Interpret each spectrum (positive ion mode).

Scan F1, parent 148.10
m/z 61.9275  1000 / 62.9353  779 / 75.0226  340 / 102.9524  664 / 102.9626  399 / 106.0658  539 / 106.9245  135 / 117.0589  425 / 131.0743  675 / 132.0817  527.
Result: Likely inorganic or metal-containing ion. This scan alone may not settle the call. Confidence 0.78. RT = 16.2 min

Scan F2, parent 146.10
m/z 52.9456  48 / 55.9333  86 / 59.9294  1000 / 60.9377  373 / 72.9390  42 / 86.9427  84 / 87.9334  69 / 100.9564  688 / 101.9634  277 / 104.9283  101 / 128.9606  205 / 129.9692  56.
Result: Likely inorganic or metal-containing ion. Confidence 0.80. RT = 16.1 min

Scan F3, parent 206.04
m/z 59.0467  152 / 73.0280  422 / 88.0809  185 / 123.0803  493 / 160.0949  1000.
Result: No formula scored well. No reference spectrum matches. RT = 16.2 min

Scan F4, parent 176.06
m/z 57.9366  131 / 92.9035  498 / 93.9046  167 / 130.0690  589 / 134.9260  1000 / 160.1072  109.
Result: Likely inorganic or metal-containing ion. This scan alone may not settle the call. Confidence 0.78. RT = 16.1 min

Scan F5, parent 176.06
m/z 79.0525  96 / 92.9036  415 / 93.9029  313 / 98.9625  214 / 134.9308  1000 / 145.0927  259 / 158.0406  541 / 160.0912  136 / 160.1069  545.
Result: Likely inorganic or metal-containing ion. This scan alone may not settle the call. Confidence 0.78. RT = 16.2 min

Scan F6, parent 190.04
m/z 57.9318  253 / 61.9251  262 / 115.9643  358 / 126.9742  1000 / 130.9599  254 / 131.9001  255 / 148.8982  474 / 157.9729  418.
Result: Likely inorganic or metal-containing ion. This scan alone may not settle the call. Confidence 0.78. RT = 16.1 min

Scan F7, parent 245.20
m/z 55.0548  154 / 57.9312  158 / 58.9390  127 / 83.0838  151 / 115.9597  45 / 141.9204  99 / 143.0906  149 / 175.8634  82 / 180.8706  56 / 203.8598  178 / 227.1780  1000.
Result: Likely inorganic or metal-containing ion. This scan alone may not settle the call. Confidence 0.78. RT = 16.2 min

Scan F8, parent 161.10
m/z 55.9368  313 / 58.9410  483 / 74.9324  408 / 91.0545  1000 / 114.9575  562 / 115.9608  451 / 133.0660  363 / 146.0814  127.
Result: No formula scored well. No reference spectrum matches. RT = 16.2 min

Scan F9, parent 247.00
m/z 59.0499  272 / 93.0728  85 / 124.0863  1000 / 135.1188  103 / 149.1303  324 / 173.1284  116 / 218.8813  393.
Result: Likely inorganic or metal-containing ion. This scan alone may not settle the call. Confidence 0.78. RT = 16.2 min

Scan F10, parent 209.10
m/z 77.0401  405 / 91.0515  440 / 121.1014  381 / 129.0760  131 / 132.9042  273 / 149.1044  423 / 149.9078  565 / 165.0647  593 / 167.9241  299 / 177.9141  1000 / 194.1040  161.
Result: Likely inorganic or metal-containing ion. This scan alone may not settle the call. Confidence 0.78. RT = 16.2 min

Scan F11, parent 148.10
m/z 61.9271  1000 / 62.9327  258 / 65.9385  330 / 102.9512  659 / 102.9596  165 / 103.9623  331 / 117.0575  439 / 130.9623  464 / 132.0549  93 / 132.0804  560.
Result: Likely inorganic or metal-containing ion. Confidence 0.80. RT = 16.1 min

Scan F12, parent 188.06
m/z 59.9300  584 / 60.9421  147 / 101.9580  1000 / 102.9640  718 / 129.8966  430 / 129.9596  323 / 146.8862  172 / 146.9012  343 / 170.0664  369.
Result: Likely inorganic or metal-containing ion. Confidence 0.80. RT = 16.1 min

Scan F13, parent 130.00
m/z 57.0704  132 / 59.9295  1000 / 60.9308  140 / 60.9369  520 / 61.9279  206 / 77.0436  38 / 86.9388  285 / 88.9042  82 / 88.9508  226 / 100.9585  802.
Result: Likely inorganic or metal-containing ion. Confidence 0.80. RT = 16.2 min

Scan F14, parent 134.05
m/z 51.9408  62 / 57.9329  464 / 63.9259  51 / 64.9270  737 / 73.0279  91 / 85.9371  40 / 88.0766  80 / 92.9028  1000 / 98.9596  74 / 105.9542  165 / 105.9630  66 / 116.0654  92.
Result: Likely inorganic or metal-containing ion. Confidence 0.80. RT = 16.1 min

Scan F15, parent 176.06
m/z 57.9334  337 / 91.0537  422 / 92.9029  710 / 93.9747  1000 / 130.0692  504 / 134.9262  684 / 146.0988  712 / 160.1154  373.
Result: Likely inorganic or metal-containing ion. This scan alone may not settle the call. Confidence 0.78. RT = 16.2 min

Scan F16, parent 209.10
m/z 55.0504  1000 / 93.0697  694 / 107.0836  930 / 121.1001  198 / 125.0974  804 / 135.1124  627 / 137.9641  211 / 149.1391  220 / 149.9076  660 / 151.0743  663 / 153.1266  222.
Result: Likely inorganic or metal-containing ion. This scan alone may not settle the call. Confidence 0.78. RT = 16.2 min

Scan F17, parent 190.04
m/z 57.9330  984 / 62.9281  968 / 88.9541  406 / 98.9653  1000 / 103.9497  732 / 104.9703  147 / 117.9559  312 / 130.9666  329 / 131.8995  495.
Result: Likely inorganic or metal-containing ion. This scan alone may not settle the call. Confidence 0.78. RT = 16.2 min

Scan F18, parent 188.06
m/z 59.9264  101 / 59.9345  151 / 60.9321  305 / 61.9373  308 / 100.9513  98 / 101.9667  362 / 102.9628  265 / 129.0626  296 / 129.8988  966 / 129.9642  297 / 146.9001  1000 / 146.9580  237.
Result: Likely inorganic or metal-containing ion. Confidence 0.80. RT = 16.2 min

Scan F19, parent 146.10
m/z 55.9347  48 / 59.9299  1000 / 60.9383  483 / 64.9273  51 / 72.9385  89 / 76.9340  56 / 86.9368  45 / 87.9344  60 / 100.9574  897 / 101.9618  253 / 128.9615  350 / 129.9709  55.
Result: Likely inorganic or metal-containing ion. Confidence 0.80. RT = 16.2 min

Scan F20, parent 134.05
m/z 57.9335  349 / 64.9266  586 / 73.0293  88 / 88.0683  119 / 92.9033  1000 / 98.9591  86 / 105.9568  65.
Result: Likely inorganic or metal-containing ion. Confidence 0.80. RT = 16.2 min

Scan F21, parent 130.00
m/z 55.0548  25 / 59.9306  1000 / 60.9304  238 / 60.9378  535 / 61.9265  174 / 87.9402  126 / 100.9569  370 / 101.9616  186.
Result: Likely inorganic or metal-containing ion. Confidence 0.80. RT = 16.1 min

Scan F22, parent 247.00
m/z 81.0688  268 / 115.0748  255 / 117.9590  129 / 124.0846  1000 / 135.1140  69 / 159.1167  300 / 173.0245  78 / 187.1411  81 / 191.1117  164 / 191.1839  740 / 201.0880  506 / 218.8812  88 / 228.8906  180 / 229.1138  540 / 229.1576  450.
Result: Likely inorganic or metal-containing ion. This scan alone may not settle the call. Confidence 0.78. RT = 16.2 min

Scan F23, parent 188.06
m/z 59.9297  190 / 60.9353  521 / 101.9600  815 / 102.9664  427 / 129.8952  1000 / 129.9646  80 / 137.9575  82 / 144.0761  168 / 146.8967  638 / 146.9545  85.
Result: Likely inorganic or metal-containing ion. Confidence 0.80. RT = 16.2 min

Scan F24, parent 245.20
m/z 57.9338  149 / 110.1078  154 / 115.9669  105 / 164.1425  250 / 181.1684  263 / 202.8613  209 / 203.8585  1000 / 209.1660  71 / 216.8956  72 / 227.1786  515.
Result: Likely inorganic or metal-containing ion. This scan alone may not settle the call. Confidence 0.78. RT = 16.2 min

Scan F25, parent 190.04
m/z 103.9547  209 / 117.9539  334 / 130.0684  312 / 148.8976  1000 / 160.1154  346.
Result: Likely inorganic or metal-containing ion. This scan alone may not settle the call. Confidence 0.78. RT = 16.2 min

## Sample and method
Source: Mus musculus
MS platform: ABI Sciex 5600 TripleTOF
Material: serum
Genotype: wild type
Treatment: untreated control
Sample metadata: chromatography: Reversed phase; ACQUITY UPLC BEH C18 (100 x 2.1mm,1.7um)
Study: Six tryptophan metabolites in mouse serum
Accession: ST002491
